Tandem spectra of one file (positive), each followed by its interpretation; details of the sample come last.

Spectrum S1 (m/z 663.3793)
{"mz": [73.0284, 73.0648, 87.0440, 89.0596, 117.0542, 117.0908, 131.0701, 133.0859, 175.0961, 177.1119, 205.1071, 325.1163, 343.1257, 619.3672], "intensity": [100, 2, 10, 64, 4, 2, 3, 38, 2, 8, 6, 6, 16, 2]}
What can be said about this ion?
Ion formula probably C29H59O16+. Elutes at 657 s.
Annotated peaks: 73.0284 C3H5O2+; 87.0440 C4H7O2+; 89.0596 C4H9O2+; 133.0859 C6H13O3+; 177.1119 C8H17O4+; 205.1071 C9H17O5+

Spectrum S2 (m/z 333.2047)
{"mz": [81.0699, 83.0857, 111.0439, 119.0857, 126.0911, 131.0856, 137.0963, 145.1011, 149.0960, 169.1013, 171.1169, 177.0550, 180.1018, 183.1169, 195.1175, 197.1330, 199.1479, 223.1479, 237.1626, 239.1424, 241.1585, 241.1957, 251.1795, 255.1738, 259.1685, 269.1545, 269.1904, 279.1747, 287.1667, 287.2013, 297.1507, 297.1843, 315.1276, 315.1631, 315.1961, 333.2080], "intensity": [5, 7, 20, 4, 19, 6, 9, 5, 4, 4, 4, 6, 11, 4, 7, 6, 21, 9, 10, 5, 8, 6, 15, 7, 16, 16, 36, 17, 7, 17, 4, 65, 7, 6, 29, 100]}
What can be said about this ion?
Precursor loses 2 H2O to 297.1843. Small ions: 171.1169 C13H15+, 169.1013 C13H13+, 149.0960 C10H13O+, 145.1011 C11H13+, 137.0963 C9H13O+, 131.0856 C10H11+, 126.0911 C7H12NO+, 119.0857 C9H11+, 111.0439 C6H7O2+, 83.0857 C6H11+, 81.0699 C6H9+. Elutes at 658 s.

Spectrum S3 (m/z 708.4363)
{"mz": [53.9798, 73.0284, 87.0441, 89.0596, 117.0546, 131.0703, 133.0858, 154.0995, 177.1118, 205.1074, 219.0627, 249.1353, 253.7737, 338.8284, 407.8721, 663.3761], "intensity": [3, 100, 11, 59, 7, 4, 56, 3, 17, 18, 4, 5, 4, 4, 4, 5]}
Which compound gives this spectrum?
Candidate ion formulas, none certain: C35H68NO9P2+, score 0.38. Small ions: 133.0858 C6H13O3+, 117.0546 C5H9O3+, 89.0596 C4H9O2+, 87.0441 C4H7O2+, 73.0284 C3H5O2+. Elutes at 659 s.

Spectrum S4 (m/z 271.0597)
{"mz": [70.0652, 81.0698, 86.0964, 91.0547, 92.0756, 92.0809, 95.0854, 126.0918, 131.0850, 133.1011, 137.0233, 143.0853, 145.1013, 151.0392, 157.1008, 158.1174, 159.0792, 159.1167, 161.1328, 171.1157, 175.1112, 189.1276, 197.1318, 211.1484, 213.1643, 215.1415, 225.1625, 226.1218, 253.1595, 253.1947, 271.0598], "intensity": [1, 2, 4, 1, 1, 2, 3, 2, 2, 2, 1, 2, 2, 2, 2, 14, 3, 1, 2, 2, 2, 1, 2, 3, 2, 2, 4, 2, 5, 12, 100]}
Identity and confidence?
Small ions: 126.0918 C7H12NO+, 91.0547 C7H7+, 86.0964 C5H12N+, 70.0652 C4H8N+. Elutes at 660 s.

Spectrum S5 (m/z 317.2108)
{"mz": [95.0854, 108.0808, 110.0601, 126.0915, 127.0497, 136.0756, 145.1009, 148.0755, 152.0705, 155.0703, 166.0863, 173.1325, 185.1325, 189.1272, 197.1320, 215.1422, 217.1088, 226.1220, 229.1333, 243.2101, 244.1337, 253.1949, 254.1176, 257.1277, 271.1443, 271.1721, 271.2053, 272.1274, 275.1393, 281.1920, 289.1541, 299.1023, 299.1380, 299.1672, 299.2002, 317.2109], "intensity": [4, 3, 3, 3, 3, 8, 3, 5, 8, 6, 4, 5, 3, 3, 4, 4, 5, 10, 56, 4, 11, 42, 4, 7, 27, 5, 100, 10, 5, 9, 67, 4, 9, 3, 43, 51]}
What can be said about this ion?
Likely formula C20H28O3 ([M+H]+, ion C20H29O3+). Elutes at 662 s.
Annotated peaks: 95.0854 C7H11+; 155.0703 C8H11O3+; 173.1325 C13H17+; 243.2101 C18H27+ (loss of C2H2O3); 253.1949 C19H25+ (loss of CH2O2 + H2O); 271.2053 C19H27O+ (loss of CH2O2); 299.2002 C20H27O2+ (loss of H2O); 317.2109 C20H29O3+ precursor

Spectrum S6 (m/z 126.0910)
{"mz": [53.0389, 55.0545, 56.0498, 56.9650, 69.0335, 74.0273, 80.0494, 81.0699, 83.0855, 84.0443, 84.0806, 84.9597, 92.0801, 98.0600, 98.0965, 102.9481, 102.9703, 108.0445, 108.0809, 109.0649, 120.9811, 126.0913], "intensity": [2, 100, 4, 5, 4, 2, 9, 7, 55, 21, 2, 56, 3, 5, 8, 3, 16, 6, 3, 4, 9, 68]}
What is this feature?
Tentatively cyclohexyl isocyanate, O=C=NC1CCCCC1 (C7H11NO, [M+H]+). Class: Organonitrogen compounds. Elutes at 662 s.
Annotated peaks: 55.0545 C4H7+ (loss of C3H5NO); 80.0494 C5H6N+ (loss of C2H6O); 81.0699 C6H9+ (loss of CH3NO); 83.0855 C6H11+ (loss of HNCO); 84.0443 C4H6NO+ (loss of C3H6); 98.0600 C5H8NO+ (loss of C2H4); 98.0965 C6H12N+ (loss of CO); 126.0913 C7H12NO+ precursor
Possible structures for C7H11NO [M+H]+ (probability): cyclohexyl isocyanate, O=C=NC1CCCCC1 0.61; 3-isocyanatohex-1-ene, C=CC(CCC)N=C=O 0.07; 1-isocyanatohex-3-ene, CCC=CCCN=C=O 0.06; other 0.26

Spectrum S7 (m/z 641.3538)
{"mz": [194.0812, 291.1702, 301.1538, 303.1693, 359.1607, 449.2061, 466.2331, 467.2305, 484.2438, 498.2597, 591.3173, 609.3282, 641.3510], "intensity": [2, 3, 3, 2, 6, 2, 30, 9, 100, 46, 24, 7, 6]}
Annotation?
Candidate ion formulas, none certain: C34H49N4O8+, score 0.09. Elutes at 663 s.

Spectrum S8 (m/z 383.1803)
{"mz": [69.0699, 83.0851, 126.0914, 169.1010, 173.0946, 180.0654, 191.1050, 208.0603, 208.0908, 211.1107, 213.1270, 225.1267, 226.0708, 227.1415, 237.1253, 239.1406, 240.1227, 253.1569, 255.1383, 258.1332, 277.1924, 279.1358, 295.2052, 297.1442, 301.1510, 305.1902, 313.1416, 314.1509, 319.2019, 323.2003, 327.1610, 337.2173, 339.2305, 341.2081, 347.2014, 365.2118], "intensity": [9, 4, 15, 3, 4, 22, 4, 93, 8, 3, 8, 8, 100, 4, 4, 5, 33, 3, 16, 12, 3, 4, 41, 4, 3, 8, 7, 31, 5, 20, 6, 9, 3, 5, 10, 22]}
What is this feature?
Small ions: 126.0914 C7H12NO+, 69.0699 C5H9+. Elutes at 663 s.

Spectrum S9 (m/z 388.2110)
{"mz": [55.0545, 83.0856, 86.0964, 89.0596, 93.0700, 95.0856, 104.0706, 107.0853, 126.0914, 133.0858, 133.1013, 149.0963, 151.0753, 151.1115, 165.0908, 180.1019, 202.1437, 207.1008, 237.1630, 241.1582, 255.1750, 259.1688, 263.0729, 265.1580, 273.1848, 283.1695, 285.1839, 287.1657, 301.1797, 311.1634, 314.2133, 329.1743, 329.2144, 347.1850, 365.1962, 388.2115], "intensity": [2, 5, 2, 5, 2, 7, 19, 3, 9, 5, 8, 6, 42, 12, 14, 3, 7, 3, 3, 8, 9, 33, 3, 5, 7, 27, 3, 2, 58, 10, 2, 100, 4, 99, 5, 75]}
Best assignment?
Ion formula probably C22H30NO5+. Another ion of the same compound would help confirm this. Elutes at 669 s.
Annotated peaks: 83.0856 C6H11+; 95.0856 C7H11+; 104.0706 C4H10NO2+; 126.0914 C7H12NO+; 133.1013 C10H13+; 149.0963 C10H13O+; 151.0753 C9H11O2+; 151.1115 C10H15O+; 165.0908 C10H13O2+; 202.1437 C10H20NO3+; 241.1582 C17H21O+; 255.1750 C18H23O+; 259.1688 C17H23O2+; 265.1580 C19H21O+; 273.1848 C18H25O2+; 283.1695 C19H23O2+; 301.1797 C19H25O3+ (loss of C3H5NO2); 311.1634 C20H23O3+ (loss of C2H7NO2); 329.1743 C20H25O4+ (loss of C2H5NO); 347.1850 C20H27O5+ (loss of C2H3N); 388.2115 C22H30NO5+ precursor

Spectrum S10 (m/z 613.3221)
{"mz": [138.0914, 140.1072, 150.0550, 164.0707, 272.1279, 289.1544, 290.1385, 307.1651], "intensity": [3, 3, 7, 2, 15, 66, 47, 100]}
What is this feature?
Possibly a dimer of the ion at 307.1651. Candidate ion formulas, none certain: C32H45N4O8+, score 0.15. Elutes at 672 s.

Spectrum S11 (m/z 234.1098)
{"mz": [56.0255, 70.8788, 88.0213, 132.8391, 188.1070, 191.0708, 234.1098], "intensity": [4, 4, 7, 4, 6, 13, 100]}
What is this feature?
Ion formula C11H17NNaO3+; adduct and structure open. Another ion of the same compound would help confirm this. Elutes at 673 s.

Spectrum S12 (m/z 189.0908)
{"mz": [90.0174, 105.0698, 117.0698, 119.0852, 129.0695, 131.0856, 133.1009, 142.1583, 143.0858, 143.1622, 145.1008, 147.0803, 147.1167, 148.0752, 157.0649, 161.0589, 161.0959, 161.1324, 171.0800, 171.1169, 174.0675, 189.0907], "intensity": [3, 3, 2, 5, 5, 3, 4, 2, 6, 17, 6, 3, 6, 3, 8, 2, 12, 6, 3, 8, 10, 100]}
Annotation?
Ion formula C12H13O2+; adduct and structure open. Elutes at 678 s.
Annotated peaks: 105.0698 C8H9+ (loss of C4H4O2); 117.0698 C9H9+ (loss of C3H4O2); 119.0852 C9H11+ (loss of C3H2O2); 129.0695 C10H9+ (loss of C2H4O2); 131.0856 C10H11+ (loss of C2H2O2); 133.1009 C10H13+ (loss of C2O2); 143.0858 C11H11+ (loss of CH2O2); 145.1008 C11H13+ (loss of CO2); 147.0803 C10H11O+ (loss of C2H2O); 157.0649 C11H9O+ (loss of CH4O); 161.0589 C10H9O2+ (loss of C2H4); 161.0959 C11H13O+ (loss of CO); 171.0800 C12H11O+ (loss of H2O); 174.0675 C11H10O2+•; 189.0907 C12H13O2+ precursor

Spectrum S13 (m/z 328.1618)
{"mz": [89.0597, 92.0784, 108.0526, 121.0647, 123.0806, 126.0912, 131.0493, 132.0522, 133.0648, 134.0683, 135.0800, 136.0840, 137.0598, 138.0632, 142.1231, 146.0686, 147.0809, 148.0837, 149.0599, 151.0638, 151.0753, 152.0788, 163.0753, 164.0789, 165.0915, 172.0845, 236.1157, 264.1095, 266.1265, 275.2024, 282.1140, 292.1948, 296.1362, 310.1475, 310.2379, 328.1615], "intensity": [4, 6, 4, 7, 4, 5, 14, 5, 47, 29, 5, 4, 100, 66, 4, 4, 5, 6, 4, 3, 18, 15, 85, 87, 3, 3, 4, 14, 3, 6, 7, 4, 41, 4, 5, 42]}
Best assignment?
Ion formula C20H23O4+; adduct and structure open. What was isolated is the M+1 isotope of that ion. Elutes at 678 s.

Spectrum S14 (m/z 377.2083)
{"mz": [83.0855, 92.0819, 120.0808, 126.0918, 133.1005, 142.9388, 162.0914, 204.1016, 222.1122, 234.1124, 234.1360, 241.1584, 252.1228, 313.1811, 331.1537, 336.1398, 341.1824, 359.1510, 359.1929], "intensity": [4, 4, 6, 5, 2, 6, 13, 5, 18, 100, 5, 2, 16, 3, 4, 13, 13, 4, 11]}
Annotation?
Small ions: 126.0918 C7H12NO+, 120.0808 C8H10N+. Elutes at 678 s.

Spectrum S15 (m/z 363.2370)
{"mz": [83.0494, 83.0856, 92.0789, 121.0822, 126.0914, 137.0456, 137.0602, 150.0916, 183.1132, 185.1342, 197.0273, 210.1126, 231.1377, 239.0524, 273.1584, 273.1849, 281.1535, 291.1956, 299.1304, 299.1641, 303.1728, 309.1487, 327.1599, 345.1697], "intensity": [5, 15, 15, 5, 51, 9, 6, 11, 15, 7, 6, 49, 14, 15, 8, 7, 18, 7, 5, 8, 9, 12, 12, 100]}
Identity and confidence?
Ion formula probably C18H35O7+. The call may need more than this one scan. Some main peaks are unassigned, so the spectrum may be mixed. Elutes at 681 s.

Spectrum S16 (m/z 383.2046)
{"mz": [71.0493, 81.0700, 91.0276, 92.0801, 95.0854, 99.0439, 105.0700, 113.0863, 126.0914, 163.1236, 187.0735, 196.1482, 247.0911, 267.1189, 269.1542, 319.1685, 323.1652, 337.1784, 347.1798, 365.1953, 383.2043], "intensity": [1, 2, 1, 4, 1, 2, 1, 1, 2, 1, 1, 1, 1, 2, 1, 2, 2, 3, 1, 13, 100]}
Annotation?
Precursor loses H2O to 365.1953. Small ions: 126.0914 C7H12NO+, 105.0700 C8H9+, 99.0439 C5H7O2+, 95.0854 C7H11+, 81.0700 C6H9+, 71.0493 C4H7O+. Elutes at 684 s.

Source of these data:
Organism or sample type: Homo sapiens
Sample metadata: treatment: vegan diet; material: stool; extract: lyophilized; method: LC-MS/MS positive, data-dependent MS2 setting IE1
Study: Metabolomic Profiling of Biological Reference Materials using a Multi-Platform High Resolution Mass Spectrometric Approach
Keywords: Metabolomics, Biofluid
